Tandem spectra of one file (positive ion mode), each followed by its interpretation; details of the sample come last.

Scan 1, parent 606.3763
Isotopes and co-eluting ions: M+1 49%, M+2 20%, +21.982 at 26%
strong (>30%): 184.073 [C5H15NO4P+]
weak (<5%): 216.122 [C10H18NO4+] 99.044 67.054 396.202 221.841 111.080
Best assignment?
Tentatively the lipid PC 22:2;O (C30H56NO9P, [M+H]+). RT 153 s. Collision energy 30.

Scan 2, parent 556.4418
strong (>30%): 133.086 [C6H13O3+] 119.086 [C9H11+] 89.060 [C4H9O2+] 177.113
medium (5-30%): 218.019 85.101 [C6H13+] 280.337 366.019 133.075
Identity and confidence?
Likely Octaethylene glycol monododecyl ether, CCCCCCCCCCCCOCCOCCOCCOCCOCCOCCOCCOCCO or a close isomer (C28H58O9, [M+NH4]+). The spectrum may be mixed. RT 153 s. Collision energy 30.
Ranked candidates for C28H58O9 [M+NH4]+: Octaethylene glycol monododecyl ether, CCCCCCCCCCCCOCCOCCOCCOCCOCCOCCOCCOCCO 75%; something else 25%

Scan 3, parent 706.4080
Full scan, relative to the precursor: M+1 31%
strong (>30%): 184.073 [C5H15NO4P+]
weak (<5%): 86.096 [C5H12N+] 706.404 [precursor]
Identity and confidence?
Ion formula probably C38H61NO9P+. This ion alone may not settle the call. RT 153 s. Collision energy 30.

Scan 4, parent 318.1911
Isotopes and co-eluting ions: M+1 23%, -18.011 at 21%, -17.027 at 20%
strong (>30%): 97.065 [C6H9O+] 99.044 [C5H7O2+] 157.086 [C8H13O3+] 115.076 [C6H11O2+] 101.060 [C5H9O2+] 113.060 [C6H9O2+]
medium (5-30%): 123.080 [C8H11O+] 260.731
What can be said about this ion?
Ion formula probably C15H28NO6+. RT 153 s. Collision energy 30.

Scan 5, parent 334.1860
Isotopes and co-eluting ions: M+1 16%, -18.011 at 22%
strong (>30%): 101.059 [C5H9O2+] 97.065 [C6H9O+] 113.060 [C6H9O2+] 111.081 [C7H11O+] 131.071 [C6H11O3+] 115.075 [C6H11O2+] 109.064 [C7H9O+] 240.866
medium (5-30%): 57.033 [C3H5O+] 99.871 252.244 75.001 254.078
What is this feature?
Likely formula C15H24O7 ([M+NH4]+, ion C15H28NO7+). RT 153 s. Collision energy 30.

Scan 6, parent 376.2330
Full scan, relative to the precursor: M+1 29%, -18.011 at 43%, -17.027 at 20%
strong (>30%): 99.044 [C5H7O2+] 88.112 [C5H14N+] 97.065 [C6H9O+] 115.075 [C6H11O2+] 123.117 [C9H15+] 275.735
Best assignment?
Ion formula probably C18H34NO7+. This scan alone may not settle the call. RT 153 s. Collision energy 30.

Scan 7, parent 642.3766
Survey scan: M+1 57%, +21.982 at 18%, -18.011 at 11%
strong (>30%): 184.073 [C5H15NO4P+]
weak (<5%): 642.376 [precursor] 86.096 98.984 210.046
Identity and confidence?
Ion formula probably C33H57NO9P+. This scan alone may not settle the call. RT 153 s. Collision energy 30.

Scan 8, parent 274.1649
strong (>30%): 239.128 193.122 [C12H17O2+ (loss of CH7NO3)] 113.060 [C6H9O2+] 221.118 [C13H17O3+ (loss of 2 H2O + NH3)] 111.044 [C6H7O2+] 211.134
Best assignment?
Likely formula C13H20O5 ([M+NH4]+, ion C13H24NO5+). The spectrum may be mixed. RT 154 s. Collision energy 30.

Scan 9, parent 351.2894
strong (>30%): 95.085 [C7H11+] 109.101 [C8H13+] 99.916 137.134 87.037
Annotation?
Ion formula probably C22H39O3+. The spectrum may be mixed. RT 154 s. Collision energy 30.
Ranked candidates for C22H38O3 [M+H]+: Tornabeatin A, CCCCCCC=CCCCCCCCC=C1CC(C)(CO)OC1=O 18%; CCC1CCCCC1(CC1CO1)OC1(CC2CO2)CCCCC1CC 8%; C=CC(C)(CCC=C(C)C)OC(=O)CC1(C)CCC(C(C)C)C(O)C1 6%; something else 68%

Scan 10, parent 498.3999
strong (>30%): 123.117 [C9H15+] 89.059 [C4H9O2+] 396.725 102.127 133.086 [C6H13O3+]
What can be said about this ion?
Ion formula probably C25H56NO8+. This scan alone may not settle the call. The spectrum may be mixed. RT 154 s. Collision energy 30.

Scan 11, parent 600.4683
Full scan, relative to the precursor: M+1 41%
strong (>30%): 89.060 [C4H9O2+] 133.086 [C6H13O3+] 85.101 [C6H13+] 177.112 [C8H17O4+]
medium (5-30%): 450.913
Which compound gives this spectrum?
Likely Polidocanol, CCCCCCCCCCCCOCCOCCOCCOCCOCCOCCOCCOCCOCCO or a close isomer (C30H62O10, [M+NH4]+). RT 154 s. Collision energy 30.
Ranked candidates for C30H62O10 [M+NH4]+: Polidocanol, CCCCCCCCCCCCOCCOCCOCCOCCOCCOCCOCCOCCOCCO 49%; CCCCCCOCCOCCOCCOCCOCCOCCOCCOCCOCCOCCCCCC 7%; something else 44%

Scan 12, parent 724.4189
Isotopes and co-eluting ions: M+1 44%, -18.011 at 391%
strong (>30%): 184.073 [C5H15NO4P+]
weak (<5%): 517.185 86.097 157.156 343.172 124.865 239.769 103.128
Identity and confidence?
Tentatively the lipid PS 32:6 (C38H62NO10P, [M+H]+). RT 154 s. Collision energy 30.

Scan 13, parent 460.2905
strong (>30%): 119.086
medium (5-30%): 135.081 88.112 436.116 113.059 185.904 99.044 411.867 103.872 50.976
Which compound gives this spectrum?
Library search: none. Ranked ion formulas (unconfirmed): C23H42NO8+ 0.49. Fragments with one fitting formula: 119.086 C9H11+, 113.059 C6H9O2+, 99.044 C5H7O2+, 88.112 C5H14N+. The spectrum may be mixed. RT 154 s. Collision energy 30.

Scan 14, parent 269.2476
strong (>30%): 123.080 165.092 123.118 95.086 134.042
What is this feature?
Ion formula probably C17H33O2+. This scan alone may not settle the call. The spectrum may be mixed. RT 154 s. Collision energy 30.

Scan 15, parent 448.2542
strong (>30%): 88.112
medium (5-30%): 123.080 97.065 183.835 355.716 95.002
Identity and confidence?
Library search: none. No formula scored well. Fragments with one fitting formula: 123.080 C8H11O+, 97.065 C6H9O+, 88.112 C5H14N+. The spectrum may be mixed. RT 154 s. Collision energy 30.

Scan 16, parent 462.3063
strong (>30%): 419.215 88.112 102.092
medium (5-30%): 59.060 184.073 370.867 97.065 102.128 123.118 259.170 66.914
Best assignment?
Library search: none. No formula scored well. Fragments with one fitting formula: 102.128 C6H16N+, 102.092 C5H12NO+, 97.065 C6H9O+, 88.112 C5H14N+, 59.060 C2H7N2+. The spectrum may be mixed. RT 154 s. Collision energy 30.

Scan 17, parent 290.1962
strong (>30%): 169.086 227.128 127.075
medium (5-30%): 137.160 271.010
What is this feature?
Ion formula probably C14H28NO5+. This scan alone may not settle the call. Some main peaks are unassigned, so the spectrum may be mixed. The spectrum may be mixed. RT 154 s. Collision energy 30.

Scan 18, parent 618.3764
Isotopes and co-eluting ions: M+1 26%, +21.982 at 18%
strong (>30%): 184.073 [C5H15NO4P+]
weak (<5%): 618.380 [precursor] 86.096
Which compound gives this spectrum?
Ion formula probably C31H57NO9P+. RT 155 s. Collision energy 30.

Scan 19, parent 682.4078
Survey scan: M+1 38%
strong (>30%): 184.073 [C5H15NO4P+]
weak (<5%): 682.403 [precursor] 86.097
What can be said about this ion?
Tentatively the lipid PS 30:4 (C36H62NO10P, [M+H-H2O]+). This scan alone may not settle the call. RT 155 s. Collision energy 30.

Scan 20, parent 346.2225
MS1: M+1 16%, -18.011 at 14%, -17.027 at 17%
strong (>30%): 62.060 [C2H8NO+] 123.080 [C8H11O+] 99.044 [C5H7O2+] 81.070 [C6H9+]
medium (5-30%): 121.102 [C9H13+] 169.086 [C9H13O3+] 75.094 123.098 196.805 58.921 88.113 [C5H14N+]
Best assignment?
Ion formula probably C17H32NO6+. RT 155 s. Collision energy 30.

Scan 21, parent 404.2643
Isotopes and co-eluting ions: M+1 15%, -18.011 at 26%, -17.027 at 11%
strong (>30%): 88.112 [C5H14N+] 157.084 363.928 101.060 [C5H9O2+] 59.061 394.890 99.044 [C5H7O2+] 97.065 [C6H9O+]
Best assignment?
Ion formula probably C20H38NO7+. This scan alone may not settle the call. RT 155 s. Collision energy 30.

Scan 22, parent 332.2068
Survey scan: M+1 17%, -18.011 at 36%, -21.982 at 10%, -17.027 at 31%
strong (>30%): 169.086 [C9H13O3+] 88.112 [C5H14N+] 164.894 115.049
What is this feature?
Ion formula probably C16H30NO6+. This scan alone may not settle the call. RT 155 s. Collision energy 30.

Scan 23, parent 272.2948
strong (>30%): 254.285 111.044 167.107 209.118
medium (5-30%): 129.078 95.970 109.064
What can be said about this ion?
Composition C17H38NO+; not identified further. Some main peaks are unassigned, so the spectrum may be mixed. The spectrum may be mixed. RT 155 s. Collision energy 30.

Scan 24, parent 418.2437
strong (>30%): 88.112 [C5H14N+] 97.065 [C6H9O+] 295.866 191.141
What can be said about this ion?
Ion formula probably C20H36NO8+. This scan alone may not settle the call. The spectrum may be mixed. RT 155 s. Collision energy 30.

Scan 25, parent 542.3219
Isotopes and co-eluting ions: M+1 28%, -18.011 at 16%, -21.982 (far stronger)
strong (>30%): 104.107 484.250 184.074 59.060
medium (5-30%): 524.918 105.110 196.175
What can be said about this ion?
Composition C26H50NNaO7P+; not identified further. This scan alone may not settle the call. Some main peaks are unassigned, so the spectrum may be mixed. RT 155 s. Collision energy 30.

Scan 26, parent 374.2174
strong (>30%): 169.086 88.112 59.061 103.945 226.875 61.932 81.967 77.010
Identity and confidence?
Ion formula probably C18H32NO7+. This scan alone may not settle the call. Some main peaks are unassigned, so the spectrum may be mixed. The spectrum may be mixed. RT 155 s. Collision energy 30.

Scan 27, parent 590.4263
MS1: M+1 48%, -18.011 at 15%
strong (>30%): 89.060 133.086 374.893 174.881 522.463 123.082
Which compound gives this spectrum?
Tentatively CCCCCCCCCc1ccc(OCCOCCOCCOCCOCCOCCOCCOCCO)cc1 (C31H56O9, [M+NH4]+). RT 155 s. Collision energy 30.
Ranked candidates for C31H56O9 [M+NH4]+: CCCCCCCCCc1ccc(OCCOCCOCCOCCOCCOCCOCCOCCO)cc1 53%; something else 47%

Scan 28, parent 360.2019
strong (>30%): 88.112 [C5H14N+] 123.081 [C8H11O+] 138.960 124.168 57.954
Which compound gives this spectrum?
Ion formula probably C17H30NO7+. This ion alone may not settle the call. The spectrum may be mixed. RT 155 s. Collision energy 30.

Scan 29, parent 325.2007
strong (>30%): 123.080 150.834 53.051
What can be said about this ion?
Composition C18H29O5+; not identified further. This scan alone may not settle the call. The spectrum may be mixed. RT 156 s. Collision energy 30.

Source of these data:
Organism or sample type: Caenorhabditis elegans
MS platform: Thermo Orbitrap ID-X Tribrid
Sample metadata: genotype: wild type; medium: NGM plates with OP50, 51 mM NaCl; method: positive mode lipidomics, C18; material: whole worms (day 1 adults); time: day 1 adult; chromatography: Reversed phase; Thermo Accucore Vanquish C18+ UHPLC (100 x 2.1mm, 1.5um)
Dataset: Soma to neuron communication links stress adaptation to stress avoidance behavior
